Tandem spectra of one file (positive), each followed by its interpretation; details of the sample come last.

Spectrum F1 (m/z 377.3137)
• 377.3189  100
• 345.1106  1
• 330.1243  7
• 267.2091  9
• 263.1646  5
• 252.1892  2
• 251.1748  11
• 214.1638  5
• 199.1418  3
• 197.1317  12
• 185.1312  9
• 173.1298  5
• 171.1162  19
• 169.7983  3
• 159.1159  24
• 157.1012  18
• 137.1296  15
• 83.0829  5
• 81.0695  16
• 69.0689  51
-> Tentative formulas, best first: C23H41N2O2+ (63% of fragment height). Top candidate: [M+H]+ of C23H40N2O2. Under C23H41N2O2+: main product ions: 267.2091 C20H27+, 251.1748 C14H23N2O2+, 197.1317 C15H17+, 185.1312 C14H17+, 171.1162 C13H15+, 159.1159 C12H15+, 157.1012 C12H13+, 81.0695 C6H9+, 69.0689 C5H9+. RT = 9.2 min

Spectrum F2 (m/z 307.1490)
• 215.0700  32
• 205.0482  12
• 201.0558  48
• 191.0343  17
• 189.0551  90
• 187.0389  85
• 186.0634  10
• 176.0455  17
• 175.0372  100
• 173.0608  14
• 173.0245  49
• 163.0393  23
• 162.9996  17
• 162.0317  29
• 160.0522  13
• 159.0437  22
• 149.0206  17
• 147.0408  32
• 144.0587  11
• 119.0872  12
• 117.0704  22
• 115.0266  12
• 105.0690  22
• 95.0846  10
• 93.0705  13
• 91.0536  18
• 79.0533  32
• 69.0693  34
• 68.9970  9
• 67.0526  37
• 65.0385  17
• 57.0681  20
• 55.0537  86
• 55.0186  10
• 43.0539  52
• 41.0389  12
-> Small ions: 117.0704 C9H9+, 105.0690 C8H9+, 95.0846 C7H11+, 93.0705 C7H9+, 91.0536 C7H7+, 69.0693 C5H9+, 65.0385 C5H5+, 55.0537 C4H7+, 55.0186 C3H3O+, 43.0539 C3H7+, 41.0389 C3H5+. RT = 9.3 min

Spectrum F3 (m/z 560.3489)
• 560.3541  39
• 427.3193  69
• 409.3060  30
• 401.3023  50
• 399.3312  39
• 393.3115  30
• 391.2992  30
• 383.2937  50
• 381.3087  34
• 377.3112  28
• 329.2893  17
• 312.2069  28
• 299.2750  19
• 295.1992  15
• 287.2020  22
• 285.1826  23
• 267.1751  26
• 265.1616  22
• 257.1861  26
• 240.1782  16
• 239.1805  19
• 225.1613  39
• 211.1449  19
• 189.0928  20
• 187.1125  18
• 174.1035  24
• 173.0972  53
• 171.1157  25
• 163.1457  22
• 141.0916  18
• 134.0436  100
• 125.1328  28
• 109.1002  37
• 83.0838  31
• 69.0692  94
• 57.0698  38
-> Small ions: 141.0916 C8H13O2+, 125.1328 C9H17+, 69.0692 C5H9+, 57.0698 C4H9+. RT = 9.3 min

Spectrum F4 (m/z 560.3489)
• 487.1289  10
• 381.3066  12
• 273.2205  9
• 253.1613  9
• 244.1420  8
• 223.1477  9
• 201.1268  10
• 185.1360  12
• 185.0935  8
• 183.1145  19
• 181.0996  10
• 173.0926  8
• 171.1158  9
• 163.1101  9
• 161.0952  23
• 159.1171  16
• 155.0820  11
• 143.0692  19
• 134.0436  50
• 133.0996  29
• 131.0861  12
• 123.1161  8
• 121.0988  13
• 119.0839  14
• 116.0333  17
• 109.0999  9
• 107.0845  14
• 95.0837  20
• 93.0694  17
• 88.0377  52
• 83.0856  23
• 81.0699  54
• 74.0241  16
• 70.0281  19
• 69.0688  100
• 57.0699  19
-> Small ions: 159.1171 C12H15+, 131.0861 C10H11+, 123.1161 C9H15+, 116.0333 C4H6NO3+, 93.0694 C7H9+, 83.0856 C6H11+, 81.0699 C6H9+, 74.0241 C2H4NO2+, 70.0281 C3H4NO+, 69.0688 C5H9+, 57.0699 C4H9+. RT = 9.3 min

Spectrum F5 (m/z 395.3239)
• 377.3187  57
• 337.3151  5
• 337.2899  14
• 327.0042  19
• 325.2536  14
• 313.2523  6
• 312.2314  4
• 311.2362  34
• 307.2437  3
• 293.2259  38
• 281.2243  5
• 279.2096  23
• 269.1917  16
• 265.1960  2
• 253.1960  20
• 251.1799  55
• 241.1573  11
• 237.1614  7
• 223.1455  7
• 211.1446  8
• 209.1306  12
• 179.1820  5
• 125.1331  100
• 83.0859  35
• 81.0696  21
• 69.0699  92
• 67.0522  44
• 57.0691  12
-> Small ions: 125.1331 C9H17+, 83.0859 C6H11+, 81.0696 C6H9+, 69.0699 C5H9+, 57.0691 C4H9+. RT = 9.3 min

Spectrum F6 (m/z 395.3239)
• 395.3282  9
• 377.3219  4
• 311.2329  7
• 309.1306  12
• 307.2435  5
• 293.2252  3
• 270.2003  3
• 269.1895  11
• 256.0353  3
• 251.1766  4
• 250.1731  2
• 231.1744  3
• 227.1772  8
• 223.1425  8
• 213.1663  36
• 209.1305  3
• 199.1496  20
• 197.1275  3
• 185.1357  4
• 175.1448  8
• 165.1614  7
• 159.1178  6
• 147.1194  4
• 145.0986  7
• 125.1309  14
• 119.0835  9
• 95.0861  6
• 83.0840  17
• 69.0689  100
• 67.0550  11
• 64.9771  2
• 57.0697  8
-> Small ions: 95.0861 C7H11+, 69.0689 C5H9+, 67.0550 C5H7+, 57.0697 C4H9+. RT = 9.3 min

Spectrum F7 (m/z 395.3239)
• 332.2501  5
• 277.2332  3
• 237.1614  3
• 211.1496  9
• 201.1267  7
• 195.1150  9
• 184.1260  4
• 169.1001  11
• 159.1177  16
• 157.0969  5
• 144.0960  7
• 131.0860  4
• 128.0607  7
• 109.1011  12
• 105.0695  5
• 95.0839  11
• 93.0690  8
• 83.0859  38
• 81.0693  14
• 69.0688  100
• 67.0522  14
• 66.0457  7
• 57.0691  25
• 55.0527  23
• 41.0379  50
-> Tentative formulas, best first: C23H43N2O3+ (70% of fragment height). Small ions: 159.1177 C12H15+, 109.1011 C8H13+, 105.0695 C8H9+, 83.0859 C6H11+, 81.0693 C6H9+, 69.0688 C5H9+, 57.0691 C4H9+, 41.0379 C3H5+. RT = 9.3 min

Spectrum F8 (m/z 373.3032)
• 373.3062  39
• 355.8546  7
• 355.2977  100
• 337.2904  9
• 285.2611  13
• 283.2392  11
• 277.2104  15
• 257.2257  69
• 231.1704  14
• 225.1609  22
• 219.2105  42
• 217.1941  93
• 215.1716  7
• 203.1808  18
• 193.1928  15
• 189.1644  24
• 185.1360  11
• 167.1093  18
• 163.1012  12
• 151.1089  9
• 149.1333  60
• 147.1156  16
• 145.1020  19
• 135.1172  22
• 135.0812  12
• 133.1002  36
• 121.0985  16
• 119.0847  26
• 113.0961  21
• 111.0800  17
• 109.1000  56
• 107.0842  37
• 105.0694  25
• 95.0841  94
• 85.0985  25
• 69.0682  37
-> Small ions: 149.1333 C11H17+, 145.1020 C11H13+, 135.1172 C10H15+, 135.0812 C9H11O+, 119.0847 C9H11+, 105.0694 C8H9+. RT = 9.3 min

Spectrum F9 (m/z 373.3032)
• 355.3024  35
• 257.2271  23 "C19H29+"
• 253.1947  5
• 246.1982  14 "C17H26O+•"
• 243.1713  19 "C12H23N2O3+"
• 219.2104  13
• 217.1942  18
• 203.1766  15
• 188.1543  16
• 175.1456  13
• 163.1493  42
• 161.1306  22
• 151.1093  18
• 149.1306  60
• 149.0967  41 "C10H13O+"
• 147.1156  32 "C11H15+"
• 147.0804  13 "C10H11O+"
• 145.1025  9
• 143.0854  17 "C11H11+"
• 139.1122  35 "C9H15O+"
• 135.1160  45 "C10H15+"
• 135.0792  27 "C9H11O+"
• 133.1034  20
• 131.0862  8 "C10H11+"
• 123.0804  27 "C8H11O+"
• 121.1004  28 "C9H13+"
• 119.0844  39 "C9H11+"
• 111.0763  20
• 109.1003  100 "C8H13+"
• 107.0854  64 "C8H11+"
• 105.0694  31 "C8H9+"
• 95.0844  12 "C7H11+"
• 93.0692  26 "C7H9+"
• 83.0851  14 "C6H11+"
• 81.0701  26 "C6H9+"
• 69.0706  27 "C5H9+"
-> Tentative composition C20H41N2O4+. The call may need more than this one scan. Confidence 0.69. RT = 9.3 min.
Structure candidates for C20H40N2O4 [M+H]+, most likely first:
- CCCCCCCCCCCCCC(O)CC(=O)NCC(=O)NCCO (in silico) (12%)
- other (88%)

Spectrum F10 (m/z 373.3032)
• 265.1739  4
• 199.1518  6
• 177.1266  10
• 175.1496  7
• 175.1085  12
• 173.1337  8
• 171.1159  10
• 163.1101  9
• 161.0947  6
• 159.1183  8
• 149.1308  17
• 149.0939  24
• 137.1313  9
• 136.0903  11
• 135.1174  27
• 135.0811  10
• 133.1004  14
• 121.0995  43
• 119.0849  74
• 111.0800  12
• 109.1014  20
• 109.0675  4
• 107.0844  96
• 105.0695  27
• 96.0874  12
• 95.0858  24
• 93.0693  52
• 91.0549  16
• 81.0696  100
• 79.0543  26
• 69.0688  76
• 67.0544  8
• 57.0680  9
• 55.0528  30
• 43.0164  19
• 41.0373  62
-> Tentative formulas, best first: C20H41N2O4+ (69% of fragment height). Small ions: 171.1159 C13H15+, 135.1174 C10H15+, 135.0811 C9H11O+, 133.1004 C10H13+, 119.0849 C9H11+, 109.1014 C8H13+, 105.0695 C8H9+, 95.0858 C7H11+, 93.0693 C7H9+, 91.0549 C7H7+, 81.0696 C6H9+, 79.0543 C6H7+, 69.0688 C5H9+, 67.0544 C5H7+. RT = 9.3 min

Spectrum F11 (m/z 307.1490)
• 205.0882  17
• 205.0476  23 "C9H10NaO4+"
• 203.0333  19
• 201.0682  20
• 201.0560  24
• 191.0325  37
• 189.0549  21
• 187.0387  45
• 175.0392  94
• 174.0308  22
• 173.0565  15 "C9H10NaO2+"
• 172.0532  17
• 163.0351  42
• 157.0298  24
• 155.0507  15
• 147.0444  51 "C9H7O2+"
• 145.0643  35 "C10H9O+"
• 135.0424  35 "C6H8NaO2+"
• 131.0482  60 "C9H7O+"
• 123.0432  22 "C7H7O2+"
• 121.0610  21
• 120.0533  15
• 119.0494  45 "C8H7O+"
• 109.1001  19 "C8H13+"
• 109.0635  30
• 105.0703  16 "C8H9+"
• 103.0552  18 "C8H7+"
• 93.0695  22 "C7H9+"
• 81.0683  26
• 69.0693  36 "C5H9+"
• 67.0525  16
• 57.0687  26 "C4H9+"
• 55.0536  100 "C4H7+"
• 43.0540  62 "C3H7+"
• 43.0175  15 "C2H3O+"
• 41.0373  35
-> Tentative composition C15H24NaO5+. The call may need more than this one scan. Confidence 0.65. RT = 9.3 min

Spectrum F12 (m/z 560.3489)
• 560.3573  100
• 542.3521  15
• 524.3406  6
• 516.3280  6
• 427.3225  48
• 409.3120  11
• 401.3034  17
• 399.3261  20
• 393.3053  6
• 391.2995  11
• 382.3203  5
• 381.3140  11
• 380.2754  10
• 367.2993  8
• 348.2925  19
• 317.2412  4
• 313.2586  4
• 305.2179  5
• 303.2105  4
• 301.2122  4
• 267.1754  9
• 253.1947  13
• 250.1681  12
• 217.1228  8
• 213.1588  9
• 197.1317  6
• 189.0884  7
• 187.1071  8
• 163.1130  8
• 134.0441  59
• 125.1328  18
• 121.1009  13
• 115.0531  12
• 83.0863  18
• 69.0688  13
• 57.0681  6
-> Small ions: 125.1328 C9H17+, 121.1009 C9H13+, 83.0863 C6H11+, 69.0688 C5H9+. RT = 9.3 min

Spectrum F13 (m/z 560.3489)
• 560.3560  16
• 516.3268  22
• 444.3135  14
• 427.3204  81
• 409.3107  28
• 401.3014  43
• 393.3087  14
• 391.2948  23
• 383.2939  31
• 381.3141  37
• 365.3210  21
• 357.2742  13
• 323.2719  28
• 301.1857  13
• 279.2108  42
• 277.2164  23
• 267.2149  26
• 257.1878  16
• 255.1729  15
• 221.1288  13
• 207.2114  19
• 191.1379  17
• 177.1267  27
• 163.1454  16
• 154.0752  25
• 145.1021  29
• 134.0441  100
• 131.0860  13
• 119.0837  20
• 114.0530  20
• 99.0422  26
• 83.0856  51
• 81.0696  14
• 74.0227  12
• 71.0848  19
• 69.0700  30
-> Small ions: 131.0860 C10H11+, 83.0856 C6H11+, 81.0696 C6H9+, 74.0227 C2H4NO2+, 71.0848 C5H11+, 69.0700 C5H9+. RT = 9.3 min

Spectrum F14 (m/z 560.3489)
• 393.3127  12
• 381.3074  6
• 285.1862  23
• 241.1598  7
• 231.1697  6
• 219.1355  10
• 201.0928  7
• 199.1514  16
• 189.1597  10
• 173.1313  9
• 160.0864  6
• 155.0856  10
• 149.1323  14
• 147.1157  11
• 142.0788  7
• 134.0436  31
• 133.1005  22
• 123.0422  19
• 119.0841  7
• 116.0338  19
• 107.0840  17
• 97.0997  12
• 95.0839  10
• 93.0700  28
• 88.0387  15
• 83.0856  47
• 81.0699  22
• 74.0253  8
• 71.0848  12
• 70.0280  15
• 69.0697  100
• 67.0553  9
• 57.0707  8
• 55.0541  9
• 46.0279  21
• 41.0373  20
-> Small ions: 155.0856 C12H11+, 149.1323 C11H17+, 133.1005 C10H13+, 116.0338 C4H6NO3+, 93.0700 C7H9+, 88.0387 C3H6NO2+, 83.0856 C6H11+, 81.0699 C6H9+, 71.0848 C5H11+, 70.0280 C3H4NO+, 69.0697 C5H9+, 57.0707 C4H9+, 55.0541 C4H7+. RT = 9.3 min

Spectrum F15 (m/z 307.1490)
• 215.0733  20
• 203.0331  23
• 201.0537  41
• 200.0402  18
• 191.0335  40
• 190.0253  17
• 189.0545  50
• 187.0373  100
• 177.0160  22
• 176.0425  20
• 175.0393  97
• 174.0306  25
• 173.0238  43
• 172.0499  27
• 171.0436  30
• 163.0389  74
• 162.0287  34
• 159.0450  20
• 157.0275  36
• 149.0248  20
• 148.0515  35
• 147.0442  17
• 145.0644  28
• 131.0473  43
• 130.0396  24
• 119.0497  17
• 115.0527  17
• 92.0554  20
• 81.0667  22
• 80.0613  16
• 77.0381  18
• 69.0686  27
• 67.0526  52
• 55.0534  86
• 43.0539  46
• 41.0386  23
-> Small ions: 77.0381 C6H5+, 55.0534 C4H7+, 43.0539 C3H7+, 41.0386 C3H5+. RT = 9.3 min

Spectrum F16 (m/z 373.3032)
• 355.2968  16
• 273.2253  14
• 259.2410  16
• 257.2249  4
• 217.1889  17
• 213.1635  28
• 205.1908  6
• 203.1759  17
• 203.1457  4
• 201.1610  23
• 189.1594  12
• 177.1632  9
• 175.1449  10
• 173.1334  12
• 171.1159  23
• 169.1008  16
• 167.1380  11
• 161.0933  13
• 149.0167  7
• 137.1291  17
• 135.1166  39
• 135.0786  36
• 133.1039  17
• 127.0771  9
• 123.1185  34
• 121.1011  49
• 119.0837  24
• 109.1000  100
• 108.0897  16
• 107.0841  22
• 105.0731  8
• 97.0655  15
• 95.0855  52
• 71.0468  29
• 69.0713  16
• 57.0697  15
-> Small ions: 171.1159 C13H15+, 169.1008 C13H13+, 135.1166 C10H15+, 121.1011 C9H13+, 97.0655 C6H9O+, 95.0855 C7H11+, 57.0697 C4H9+. RT = 9.3 min

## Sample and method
Source: Penicillium atrosanguineum
Mass spectrometer: 6545 Q-TOF LC/MS
Preparation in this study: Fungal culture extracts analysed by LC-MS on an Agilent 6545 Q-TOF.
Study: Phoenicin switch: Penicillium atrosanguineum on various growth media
